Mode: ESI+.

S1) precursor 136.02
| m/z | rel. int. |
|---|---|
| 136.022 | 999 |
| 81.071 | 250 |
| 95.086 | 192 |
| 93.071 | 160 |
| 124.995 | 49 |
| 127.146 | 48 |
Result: Not annotated. Elutes at 2318 s.

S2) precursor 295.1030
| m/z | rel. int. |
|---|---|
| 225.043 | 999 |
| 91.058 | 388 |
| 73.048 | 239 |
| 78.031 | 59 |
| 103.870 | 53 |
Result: Reads as siloxane background ion. Estimated probability 0.95. Elutes at 2326 s.

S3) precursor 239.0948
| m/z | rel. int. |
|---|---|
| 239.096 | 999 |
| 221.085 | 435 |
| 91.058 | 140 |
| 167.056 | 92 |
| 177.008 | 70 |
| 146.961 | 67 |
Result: Not annotated. Elutes at 2331 s.

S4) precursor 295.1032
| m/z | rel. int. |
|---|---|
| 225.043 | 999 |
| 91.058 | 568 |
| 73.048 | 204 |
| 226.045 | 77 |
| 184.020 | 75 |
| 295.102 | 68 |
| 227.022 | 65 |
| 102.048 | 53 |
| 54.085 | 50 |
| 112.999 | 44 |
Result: Reads as siloxane background ion. Estimated probability 0.95. Elutes at 2347 s.

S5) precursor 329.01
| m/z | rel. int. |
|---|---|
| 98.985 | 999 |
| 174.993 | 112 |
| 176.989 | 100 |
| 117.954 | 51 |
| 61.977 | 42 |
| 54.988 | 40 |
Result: Not annotated. Elutes at 2371 s.

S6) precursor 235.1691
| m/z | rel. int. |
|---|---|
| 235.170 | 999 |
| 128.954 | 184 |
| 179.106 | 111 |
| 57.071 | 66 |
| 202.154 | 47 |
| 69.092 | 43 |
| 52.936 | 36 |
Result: Small ions: 57.071 C4H9+. Elutes at 2373 s.

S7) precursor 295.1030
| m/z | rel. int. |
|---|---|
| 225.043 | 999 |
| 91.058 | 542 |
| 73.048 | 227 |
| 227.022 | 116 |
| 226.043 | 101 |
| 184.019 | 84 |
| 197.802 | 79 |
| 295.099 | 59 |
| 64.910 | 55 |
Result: Reads as siloxane background ion. Estimated probability 0.95. Elutes at 2411 s.

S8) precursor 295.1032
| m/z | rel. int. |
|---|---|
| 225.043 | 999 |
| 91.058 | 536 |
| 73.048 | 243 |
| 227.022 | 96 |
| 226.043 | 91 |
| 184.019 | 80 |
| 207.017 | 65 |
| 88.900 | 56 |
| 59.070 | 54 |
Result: Reads as siloxane background ion. Estimated probability 0.95. Elutes at 2432 s.

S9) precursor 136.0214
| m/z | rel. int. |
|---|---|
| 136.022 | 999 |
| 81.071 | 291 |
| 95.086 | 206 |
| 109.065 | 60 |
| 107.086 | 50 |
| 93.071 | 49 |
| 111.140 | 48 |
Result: Not annotated. Elutes at 2436 s.

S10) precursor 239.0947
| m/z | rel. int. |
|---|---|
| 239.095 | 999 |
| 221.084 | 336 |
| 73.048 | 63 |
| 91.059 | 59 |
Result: Reads as siloxane background ion. Estimated probability 0.95. Elutes at 2437 s.

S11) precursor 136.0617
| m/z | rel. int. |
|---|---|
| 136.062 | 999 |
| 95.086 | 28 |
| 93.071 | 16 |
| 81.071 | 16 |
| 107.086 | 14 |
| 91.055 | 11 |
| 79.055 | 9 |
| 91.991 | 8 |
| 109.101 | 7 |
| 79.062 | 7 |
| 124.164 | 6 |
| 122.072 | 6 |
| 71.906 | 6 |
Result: Small ions: 91.055 C7H7+. Commonly read as 91.055 (benzyl or tropylium), though other structures fit. Elutes at 2439 s.

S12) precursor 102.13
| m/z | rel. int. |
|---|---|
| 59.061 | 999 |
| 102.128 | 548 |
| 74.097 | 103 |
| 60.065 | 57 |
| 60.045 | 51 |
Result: Small ions: 74.097 C4H12N+. Elutes at 2541 s.

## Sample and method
Sample origin: Microbacterium_sp
Acquired on: Q Exactive
Study design: Heterotrophic bacterial isolates from Avena (oat) rhizosphere were grown in plant exudate medium to study which exudate compounds they take up. Spent medium of each isolate is compared with a control spent medium without bacteria.
Preparation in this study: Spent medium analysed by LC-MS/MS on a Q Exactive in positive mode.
Sample: method: Q Exactive, positive mode, LC-MS/MS; material: spent medium; treatment: bacterial isolate incubation in plant exudates; strain: URHA0036
Study: Avena isolates exudates uptake
Tags: Avena, isolates, exudates, uptake
